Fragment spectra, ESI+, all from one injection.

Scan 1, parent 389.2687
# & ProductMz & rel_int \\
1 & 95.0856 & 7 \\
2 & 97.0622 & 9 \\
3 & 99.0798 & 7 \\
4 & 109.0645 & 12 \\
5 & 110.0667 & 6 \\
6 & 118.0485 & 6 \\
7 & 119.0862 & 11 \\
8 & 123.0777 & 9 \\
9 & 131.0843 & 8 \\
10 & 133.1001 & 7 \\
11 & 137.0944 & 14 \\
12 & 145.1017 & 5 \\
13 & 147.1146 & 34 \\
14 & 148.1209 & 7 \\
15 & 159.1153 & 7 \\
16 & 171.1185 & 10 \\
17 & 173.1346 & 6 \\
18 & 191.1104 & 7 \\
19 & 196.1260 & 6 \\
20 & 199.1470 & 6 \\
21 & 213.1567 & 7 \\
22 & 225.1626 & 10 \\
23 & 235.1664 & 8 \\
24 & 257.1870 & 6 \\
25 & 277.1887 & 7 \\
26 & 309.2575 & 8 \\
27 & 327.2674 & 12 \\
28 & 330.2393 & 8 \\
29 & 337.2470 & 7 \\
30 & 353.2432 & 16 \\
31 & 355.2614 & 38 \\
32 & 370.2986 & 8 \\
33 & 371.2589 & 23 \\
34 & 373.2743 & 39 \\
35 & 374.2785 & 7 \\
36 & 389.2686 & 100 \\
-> By mass alone: 159.1153 C12H15+, 133.1001 C10H13+, 131.0843 C10H11+, 118.0485 C4H8NO3+, 109.0645 C7H9O+, 99.0798 C6H11O+. No confident formula. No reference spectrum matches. RT = 296 s

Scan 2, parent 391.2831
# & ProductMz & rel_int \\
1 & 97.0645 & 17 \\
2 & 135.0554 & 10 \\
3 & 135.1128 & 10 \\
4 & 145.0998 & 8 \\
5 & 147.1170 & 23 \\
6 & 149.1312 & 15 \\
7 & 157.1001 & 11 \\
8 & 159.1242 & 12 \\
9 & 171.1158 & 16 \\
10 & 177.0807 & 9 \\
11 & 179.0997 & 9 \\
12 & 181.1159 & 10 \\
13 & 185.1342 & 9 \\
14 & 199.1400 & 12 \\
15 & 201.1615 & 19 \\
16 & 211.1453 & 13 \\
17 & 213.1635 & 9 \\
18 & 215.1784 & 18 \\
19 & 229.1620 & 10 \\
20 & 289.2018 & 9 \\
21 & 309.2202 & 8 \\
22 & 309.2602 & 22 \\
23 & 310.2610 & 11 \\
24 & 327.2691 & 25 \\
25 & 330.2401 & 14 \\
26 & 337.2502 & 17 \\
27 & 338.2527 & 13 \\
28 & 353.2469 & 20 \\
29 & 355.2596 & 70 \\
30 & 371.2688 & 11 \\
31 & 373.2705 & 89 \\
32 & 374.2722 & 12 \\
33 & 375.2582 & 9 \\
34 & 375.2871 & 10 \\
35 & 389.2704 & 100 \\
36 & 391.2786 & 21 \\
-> The ion is C24H39O4+. RT = 294 s

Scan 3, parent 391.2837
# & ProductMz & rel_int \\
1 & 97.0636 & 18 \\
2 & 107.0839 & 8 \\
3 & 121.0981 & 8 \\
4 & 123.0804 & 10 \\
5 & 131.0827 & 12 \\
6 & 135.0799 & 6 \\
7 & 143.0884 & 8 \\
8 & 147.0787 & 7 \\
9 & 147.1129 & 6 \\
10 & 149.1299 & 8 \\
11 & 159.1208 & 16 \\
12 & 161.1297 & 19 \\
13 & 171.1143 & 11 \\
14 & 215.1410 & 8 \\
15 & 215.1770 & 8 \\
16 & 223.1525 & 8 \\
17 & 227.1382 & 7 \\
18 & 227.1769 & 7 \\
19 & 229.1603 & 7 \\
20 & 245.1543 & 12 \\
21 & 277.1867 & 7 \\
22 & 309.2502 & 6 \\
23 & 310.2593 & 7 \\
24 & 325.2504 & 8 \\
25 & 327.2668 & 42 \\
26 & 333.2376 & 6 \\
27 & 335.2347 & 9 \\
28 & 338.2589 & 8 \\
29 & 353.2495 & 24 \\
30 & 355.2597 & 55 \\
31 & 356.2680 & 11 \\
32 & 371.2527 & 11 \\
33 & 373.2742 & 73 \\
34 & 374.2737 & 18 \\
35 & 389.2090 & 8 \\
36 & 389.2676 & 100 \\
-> The ion is C24H39O4+. A better scan would help confirm this. RT = 295 s

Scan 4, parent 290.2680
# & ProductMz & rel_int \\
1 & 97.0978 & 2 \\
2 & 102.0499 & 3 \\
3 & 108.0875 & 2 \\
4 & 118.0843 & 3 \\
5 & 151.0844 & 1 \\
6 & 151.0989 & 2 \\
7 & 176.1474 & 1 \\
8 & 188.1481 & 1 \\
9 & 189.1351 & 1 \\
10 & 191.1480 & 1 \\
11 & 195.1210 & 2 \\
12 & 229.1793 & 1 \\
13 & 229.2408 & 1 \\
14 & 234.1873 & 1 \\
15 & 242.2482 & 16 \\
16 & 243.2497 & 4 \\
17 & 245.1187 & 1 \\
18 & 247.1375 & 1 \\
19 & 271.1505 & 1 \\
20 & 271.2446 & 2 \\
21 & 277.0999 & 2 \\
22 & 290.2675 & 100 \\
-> The ion is C16H36NO3+. A better scan would help confirm this. RT = 297 s

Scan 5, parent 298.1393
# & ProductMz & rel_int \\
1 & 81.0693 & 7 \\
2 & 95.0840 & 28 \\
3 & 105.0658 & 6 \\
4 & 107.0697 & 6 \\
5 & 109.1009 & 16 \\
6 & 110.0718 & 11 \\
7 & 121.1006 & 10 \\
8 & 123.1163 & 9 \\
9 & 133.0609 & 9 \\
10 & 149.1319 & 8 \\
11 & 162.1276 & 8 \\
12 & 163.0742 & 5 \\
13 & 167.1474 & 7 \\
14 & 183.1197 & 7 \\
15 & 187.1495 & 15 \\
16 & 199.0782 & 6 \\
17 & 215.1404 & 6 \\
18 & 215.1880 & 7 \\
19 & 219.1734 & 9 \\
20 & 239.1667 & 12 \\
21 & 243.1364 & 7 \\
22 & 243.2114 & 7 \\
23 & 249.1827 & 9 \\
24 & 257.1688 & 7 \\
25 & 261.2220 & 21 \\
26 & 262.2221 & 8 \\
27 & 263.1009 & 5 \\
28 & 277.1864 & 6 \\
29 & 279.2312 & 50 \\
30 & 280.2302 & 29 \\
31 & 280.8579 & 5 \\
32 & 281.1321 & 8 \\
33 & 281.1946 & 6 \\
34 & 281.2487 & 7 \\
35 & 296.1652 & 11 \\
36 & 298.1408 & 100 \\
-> Neutral losses: H2O + NH3 to 263.1009. By mass alone: 149.1319 C11H17+, 123.1163 C9H15+, 121.1006 C9H13+, 109.1009 C8H13+, 107.0697 C4H11O3+, 81.0693 C6H9+. No confident formula. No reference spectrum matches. RT = 293 s

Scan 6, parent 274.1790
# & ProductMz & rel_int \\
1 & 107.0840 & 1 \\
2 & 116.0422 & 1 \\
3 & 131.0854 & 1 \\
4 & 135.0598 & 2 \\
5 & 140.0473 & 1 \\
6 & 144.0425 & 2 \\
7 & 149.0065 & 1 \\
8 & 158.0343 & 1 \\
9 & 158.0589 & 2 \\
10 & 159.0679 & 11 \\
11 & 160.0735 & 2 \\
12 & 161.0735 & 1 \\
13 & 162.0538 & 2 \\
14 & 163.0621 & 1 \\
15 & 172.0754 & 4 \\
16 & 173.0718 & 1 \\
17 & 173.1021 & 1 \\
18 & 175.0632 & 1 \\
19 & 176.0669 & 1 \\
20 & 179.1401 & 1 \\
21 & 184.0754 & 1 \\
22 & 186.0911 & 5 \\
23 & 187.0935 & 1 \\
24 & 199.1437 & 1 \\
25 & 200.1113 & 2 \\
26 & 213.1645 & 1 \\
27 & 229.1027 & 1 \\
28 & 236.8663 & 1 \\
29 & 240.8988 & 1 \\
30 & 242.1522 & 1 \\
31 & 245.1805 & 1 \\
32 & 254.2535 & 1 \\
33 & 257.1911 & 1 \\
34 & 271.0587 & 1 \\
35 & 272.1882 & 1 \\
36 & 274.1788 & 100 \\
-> Likely formula C17H23NO2 ([M+H]+, ion C17H24NO2+). RT = 299 s

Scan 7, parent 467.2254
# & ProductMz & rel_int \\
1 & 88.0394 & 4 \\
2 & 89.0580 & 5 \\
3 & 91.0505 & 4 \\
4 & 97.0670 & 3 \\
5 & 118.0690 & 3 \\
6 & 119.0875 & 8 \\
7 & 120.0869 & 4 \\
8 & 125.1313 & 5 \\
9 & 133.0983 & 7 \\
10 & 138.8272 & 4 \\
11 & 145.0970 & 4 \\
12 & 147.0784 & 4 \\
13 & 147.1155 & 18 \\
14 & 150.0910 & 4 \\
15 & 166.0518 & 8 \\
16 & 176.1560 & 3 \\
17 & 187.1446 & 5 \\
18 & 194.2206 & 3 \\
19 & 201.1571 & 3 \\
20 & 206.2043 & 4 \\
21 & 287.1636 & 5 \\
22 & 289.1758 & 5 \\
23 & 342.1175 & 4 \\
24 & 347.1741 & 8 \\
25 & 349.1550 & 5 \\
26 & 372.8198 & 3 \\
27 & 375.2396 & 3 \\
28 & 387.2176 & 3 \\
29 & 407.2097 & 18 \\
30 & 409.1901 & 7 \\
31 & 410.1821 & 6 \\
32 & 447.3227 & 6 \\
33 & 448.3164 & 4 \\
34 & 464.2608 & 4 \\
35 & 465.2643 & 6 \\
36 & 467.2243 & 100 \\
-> By mass alone: 147.1155 C11H15+, 125.1313 C9H17+. No confident formula. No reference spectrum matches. RT = 297 s

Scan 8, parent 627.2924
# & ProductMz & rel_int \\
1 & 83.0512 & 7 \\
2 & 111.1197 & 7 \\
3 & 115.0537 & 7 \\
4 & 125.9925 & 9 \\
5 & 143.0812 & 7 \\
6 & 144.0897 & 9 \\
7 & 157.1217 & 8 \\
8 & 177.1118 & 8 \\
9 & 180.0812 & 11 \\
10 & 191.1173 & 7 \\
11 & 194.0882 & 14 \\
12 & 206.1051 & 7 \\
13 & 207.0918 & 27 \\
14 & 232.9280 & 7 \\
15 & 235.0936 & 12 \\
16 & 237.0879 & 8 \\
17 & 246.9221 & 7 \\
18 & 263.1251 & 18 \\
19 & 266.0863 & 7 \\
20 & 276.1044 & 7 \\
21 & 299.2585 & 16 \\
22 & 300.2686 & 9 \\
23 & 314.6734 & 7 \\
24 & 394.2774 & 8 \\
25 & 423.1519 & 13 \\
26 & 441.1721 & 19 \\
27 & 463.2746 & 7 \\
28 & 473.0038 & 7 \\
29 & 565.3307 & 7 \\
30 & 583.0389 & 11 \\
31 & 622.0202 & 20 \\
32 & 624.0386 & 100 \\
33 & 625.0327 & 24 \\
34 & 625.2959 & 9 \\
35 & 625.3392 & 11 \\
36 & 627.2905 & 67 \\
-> By mass alone: 157.1217 C9H17O2+, 115.0537 C9H7+. No confident formula. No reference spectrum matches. RT = 298 s

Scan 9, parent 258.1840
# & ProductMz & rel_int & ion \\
1 & 100.8807 & 1 &  \\
2 & 105.9810 & 1 &  \\
3 & 115.9960 & 1 &  \\
4 & 120.0304 & 1 &  \\
5 & 123.0439 & 1 &  \\
6 & 125.0902 & 1 &  \\
7 & 130.0594 & 1 &  \\
8 & 130.9994 & 1 &  \\
9 & 132.0471 & 1 &  \\
10 & 146.0545 & 1 &  \\
11 & 150.1281 & 1 &  \\
12 & 158.0559 & 1 &  \\
13 & 159.0670 & 12 & C10H9NO+• \\
14 & 160.0688 & 3 &  \\
15 & 160.8526 & 1 &  \\
16 & 161.0764 & 1 &  \\
17 & 164.9911 & 1 &  \\
18 & 172.0750 & 7 & C11H10NO+ (C6H14 lost) \\
19 & 173.0354 & 1 &  \\
20 & 173.0818 & 4 & C11H11NO+• \\
21 & 185.0786 & 1 &  \\
22 & 186.0899 & 1 & C12H12NO+ (C5H12 lost) \\
23 & 231.0271 & 1 &  \\
24 & 256.1673 & 1 &  \\
25 & 258.1829 & 100 & C17H24NO+ (precursor) \\
-> Likely formula C17H23NO ([M+H]+, ion C17H24NO+). Class: Quinolines and derivatives. A better scan would help confirm this. (p = 0.93). RT = 292 s.
Ranked candidates for C17H23NO [M+H]+: 43% 2-n-octyl-4-hydroxyquinoline, CCCCCCCCc1cc(=O)c2ccccc2[nH]1; 3% 2-(6-methylheptyl)-1H-quinolin-4-one, CC(C)CCCCCc1cc(=O)c2ccccc2[nH]1; 54% none of these

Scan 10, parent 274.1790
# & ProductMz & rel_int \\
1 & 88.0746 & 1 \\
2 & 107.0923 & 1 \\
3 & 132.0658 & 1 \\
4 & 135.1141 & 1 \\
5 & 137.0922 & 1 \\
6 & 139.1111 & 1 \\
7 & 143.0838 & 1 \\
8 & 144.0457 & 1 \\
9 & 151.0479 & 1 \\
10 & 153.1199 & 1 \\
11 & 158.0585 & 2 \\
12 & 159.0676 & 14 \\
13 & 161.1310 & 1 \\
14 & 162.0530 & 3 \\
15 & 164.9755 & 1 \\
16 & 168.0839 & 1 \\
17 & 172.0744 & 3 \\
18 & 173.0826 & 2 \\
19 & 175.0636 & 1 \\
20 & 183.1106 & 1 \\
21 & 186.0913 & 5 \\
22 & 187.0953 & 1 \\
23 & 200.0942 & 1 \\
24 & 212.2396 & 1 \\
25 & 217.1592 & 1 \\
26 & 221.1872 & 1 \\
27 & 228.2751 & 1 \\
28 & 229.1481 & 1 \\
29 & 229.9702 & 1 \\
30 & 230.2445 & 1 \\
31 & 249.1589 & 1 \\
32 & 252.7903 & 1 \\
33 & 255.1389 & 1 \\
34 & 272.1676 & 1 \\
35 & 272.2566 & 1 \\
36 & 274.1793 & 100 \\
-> Likely formula C17H23NO2 ([M+H]+, ion C17H24NO2+). RT = 298 s

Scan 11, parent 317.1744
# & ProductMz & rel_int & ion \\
1 & 84.0445 & 1 &  \\
2 & 105.0650 & 1 &  \\
3 & 107.0837 & 1 & C8H11+ \\
4 & 109.1017 & 1 &  \\
5 & 117.0704 & 1 &  \\
6 & 119.0475 & 1 & C8H7O+ \\
7 & 119.0826 & 2 &  \\
8 & 120.0771 & 1 &  \\
9 & 123.0797 & 1 & C8H11O+ \\
10 & 123.1168 & 1 & C9H15+ \\
11 & 133.0632 & 10 & C9H9O+ \\
12 & 134.0712 & 10 & C9H10O+• \\
13 & 135.0775 & 1 &  \\
14 & 145.0989 & 1 &  \\
15 & 149.0588 & 1 & C9H9O2+ \\
16 & 151.0742 & 3 & C9H11O2+ \\
17 & 152.0802 & 1 &  \\
18 & 158.1063 & 1 &  \\
19 & 159.1203 & 3 &  \\
20 & 161.0599 & 2 &  \\
21 & 162.0671 & 7 & C10H10O2+• \\
22 & 163.1468 & 2 & C12H19+ \\
23 & 173.0592 & 2 & C11H9O2+ \\
24 & 173.0950 & 1 & C12H13O+ \\
25 & 179.0683 & 21 & C10H11O3+ \\
26 & 180.0705 & 5 &  \\
27 & 181.1596 & 1 &  \\
28 & 210.0173 & 1 &  \\
29 & 219.1012 & 4 &  \\
30 & 221.0821 & 3 &  \\
31 & 229.0445 & 1 &  \\
32 & 255.2552 & 2 &  \\
33 & 256.2615 & 2 &  \\
34 & 297.2241 & 1 &  \\
35 & 299.1654 & 5 &  \\
36 & 317.1736 & 100 & C19H25O4+ (precursor) \\
-> Ion formula probably C19H25O4+. A better scan would help confirm this. (p = 0.84). RT = 300 s

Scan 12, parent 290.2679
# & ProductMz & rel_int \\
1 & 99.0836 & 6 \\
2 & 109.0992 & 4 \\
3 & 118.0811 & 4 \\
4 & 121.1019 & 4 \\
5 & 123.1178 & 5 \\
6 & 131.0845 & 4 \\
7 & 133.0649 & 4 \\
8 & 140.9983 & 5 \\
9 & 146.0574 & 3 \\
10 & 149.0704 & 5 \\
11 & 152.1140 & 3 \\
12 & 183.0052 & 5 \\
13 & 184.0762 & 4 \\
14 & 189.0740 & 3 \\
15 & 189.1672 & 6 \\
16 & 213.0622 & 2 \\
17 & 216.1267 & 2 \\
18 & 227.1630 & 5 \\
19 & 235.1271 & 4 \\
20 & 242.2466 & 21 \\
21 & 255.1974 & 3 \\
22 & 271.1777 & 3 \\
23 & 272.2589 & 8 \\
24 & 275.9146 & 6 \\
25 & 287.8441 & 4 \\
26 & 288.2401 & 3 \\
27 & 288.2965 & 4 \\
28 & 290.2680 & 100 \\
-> Ion formula probably C16H36NO3+. RT = 295 s

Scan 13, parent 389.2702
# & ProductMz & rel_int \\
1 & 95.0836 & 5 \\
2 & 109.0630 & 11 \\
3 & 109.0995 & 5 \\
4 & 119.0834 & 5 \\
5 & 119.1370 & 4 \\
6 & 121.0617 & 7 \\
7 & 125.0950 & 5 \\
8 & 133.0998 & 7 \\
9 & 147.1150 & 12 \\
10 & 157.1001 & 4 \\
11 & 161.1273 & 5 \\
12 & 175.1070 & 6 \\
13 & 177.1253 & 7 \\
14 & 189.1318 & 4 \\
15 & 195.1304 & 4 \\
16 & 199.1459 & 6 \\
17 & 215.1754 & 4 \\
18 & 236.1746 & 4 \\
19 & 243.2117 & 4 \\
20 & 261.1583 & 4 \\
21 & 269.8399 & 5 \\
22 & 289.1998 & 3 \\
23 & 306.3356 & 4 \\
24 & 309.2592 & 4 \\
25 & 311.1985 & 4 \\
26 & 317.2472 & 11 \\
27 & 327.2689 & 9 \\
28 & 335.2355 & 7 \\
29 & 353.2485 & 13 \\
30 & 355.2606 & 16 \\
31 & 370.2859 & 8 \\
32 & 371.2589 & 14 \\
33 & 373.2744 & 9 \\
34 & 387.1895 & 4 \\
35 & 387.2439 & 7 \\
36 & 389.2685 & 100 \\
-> Neutral losses: H2O to 371.2589, 2 H2O to 353.2485, C6H10O4 to 243.2117. By mass alone: 161.1273 C7H17N2O2+, 157.1001 C12H13+, 147.1150 C11H15+, 133.0998 C10H13+, 125.0950 C8H13O+. No confident formula. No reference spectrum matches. RT = 297 s

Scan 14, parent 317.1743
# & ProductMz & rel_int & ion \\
1 & 81.0677 & 2 &  \\
2 & 86.0982 & 2 &  \\
3 & 117.0699 & 3 &  \\
4 & 121.0645 & 4 & C8H9O+ \\
5 & 133.0632 & 12 & C9H9O+ \\
6 & 134.0751 & 3 &  \\
7 & 144.0925 & 2 & C11H12+• \\
8 & 145.0971 & 2 &  \\
9 & 149.0942 & 3 & C10H13O+ \\
10 & 151.0737 & 4 & C9H11O2+ \\
11 & 155.1037 & 2 &  \\
12 & 156.0918 & 2 &  \\
13 & 161.0560 & 5 &  \\
14 & 162.0661 & 8 & C10H10O2+• \\
15 & 163.0743 & 4 & C10H11O2+ \\
16 & 169.0986 & 2 &  \\
17 & 173.0571 & 2 &  \\
18 & 176.0983 & 3 &  \\
19 & 179.0696 & 23 & C10H11O3+ \\
20 & 180.0660 & 4 &  \\
21 & 184.0740 & 4 &  \\
22 & 185.0784 & 3 & C9H13O4+ \\
23 & 196.1504 & 2 &  \\
24 & 217.1533 & 5 &  \\
25 & 219.1004 & 11 & C13H15O3+ (C6H10O lost) \\
26 & 223.1669 & 2 &  \\
27 & 231.0833 & 2 &  \\
28 & 231.2195 & 2 &  \\
29 & 241.1705 & 3 &  \\
30 & 256.2622 & 4 &  \\
31 & 257.2655 & 3 &  \\
32 & 297.2043 & 3 &  \\
33 & 299.1578 & 4 &  \\
34 & 315.1557 & 2 &  \\
35 & 315.2243 & 4 &  \\
36 & 317.1732 & 100 & C19H25O4+ (precursor) \\
-> Ion formula probably C19H25O4+. (p = 0.57). RT = 298 s

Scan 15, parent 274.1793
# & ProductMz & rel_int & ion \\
1 & 88.0727 & 1 &  \\
2 & 112.9903 & 1 &  \\
3 & 121.0921 & 1 &  \\
4 & 130.0633 & 1 & C9H8N+ \\
5 & 131.0685 & 1 &  \\
6 & 135.0583 & 3 &  \\
7 & 143.0849 & 1 & C11H11+ \\
8 & 144.0471 & 1 &  \\
9 & 145.0543 & 1 &  \\
10 & 146.0543 & 1 &  \\
11 & 156.9806 & 1 &  \\
12 & 158.0598 & 1 &  \\
13 & 158.0948 & 1 & C11H12N+ \\
14 & 159.0666 & 12 & C10H9NO+• \\
15 & 160.0676 & 3 &  \\
16 & 162.0561 & 6 &  \\
17 & 170.0939 & 1 &  \\
18 & 172.0744 & 10 & C11H10NO+ \\
19 & 173.0847 & 2 &  \\
20 & 180.1524 & 1 &  \\
21 & 186.0893 & 6 & C12H12NO+ (C5H12O lost) \\
22 & 187.0830 & 1 &  \\
23 & 187.1378 & 1 &  \\
24 & 200.1077 & 2 &  \\
25 & 212.2336 & 1 &  \\
26 & 227.1376 & 1 &  \\
27 & 227.2116 & 1 &  \\
28 & 234.1290 & 1 &  \\
29 & 237.1856 & 1 &  \\
30 & 242.1484 & 1 &  \\
31 & 245.1690 & 1 &  \\
32 & 256.1694 & 1 &  \\
33 & 257.1886 & 1 &  \\
34 & 257.2598 & 1 &  \\
35 & 272.1931 & 1 &  \\
36 & 274.1782 & 100 & C17H24NO2+ (precursor) \\
-> Likely formula C17H23NO2 ([M+H]+, ion C17H24NO2+). Class: Quinolines and derivatives. (p = 0.88). RT = 300 s.
Ranked candidates for C17H23NO2 [M+H]+: 20% 2-(8-hydroxyoctyl)-1H-quinolin-4-one, O=c1cc(CCCCCCCCO)[nH]c2ccccc12; 7% 2-heptyl-1-methoxy-4(1H)-quinolinone, CCCCCCCc1cc(=O)c2ccccc2n1OC; 73% none of these

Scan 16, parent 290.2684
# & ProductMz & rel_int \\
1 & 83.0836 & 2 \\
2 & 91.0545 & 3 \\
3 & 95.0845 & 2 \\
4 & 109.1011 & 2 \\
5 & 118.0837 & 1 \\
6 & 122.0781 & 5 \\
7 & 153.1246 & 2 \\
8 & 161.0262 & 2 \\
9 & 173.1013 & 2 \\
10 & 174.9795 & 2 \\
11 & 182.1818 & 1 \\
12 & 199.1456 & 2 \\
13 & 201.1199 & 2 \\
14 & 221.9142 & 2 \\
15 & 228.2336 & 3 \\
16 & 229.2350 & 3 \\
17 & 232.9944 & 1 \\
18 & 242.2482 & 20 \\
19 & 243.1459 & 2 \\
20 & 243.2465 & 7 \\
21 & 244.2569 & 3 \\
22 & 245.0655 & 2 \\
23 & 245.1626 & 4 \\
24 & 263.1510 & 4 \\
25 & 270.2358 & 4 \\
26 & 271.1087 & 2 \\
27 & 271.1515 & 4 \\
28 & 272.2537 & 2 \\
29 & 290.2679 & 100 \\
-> The ion is C16H36NO3+. A better scan would help confirm this. RT = 296 s

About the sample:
Organism or sample type: Homo sapiens
MS platform: maXis impact HD
Preparation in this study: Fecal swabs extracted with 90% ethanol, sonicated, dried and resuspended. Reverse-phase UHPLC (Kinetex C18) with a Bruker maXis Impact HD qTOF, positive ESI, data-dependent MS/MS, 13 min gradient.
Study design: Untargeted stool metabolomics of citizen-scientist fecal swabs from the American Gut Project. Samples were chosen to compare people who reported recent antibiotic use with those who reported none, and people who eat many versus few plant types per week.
This injection: material: stool (fecal swab); extract: 90% ethanol-water; method: reverse-phase C18 LC-MS, maXis Impact HD qTOF
Study: American Gut Phase 1 - Metabolomics
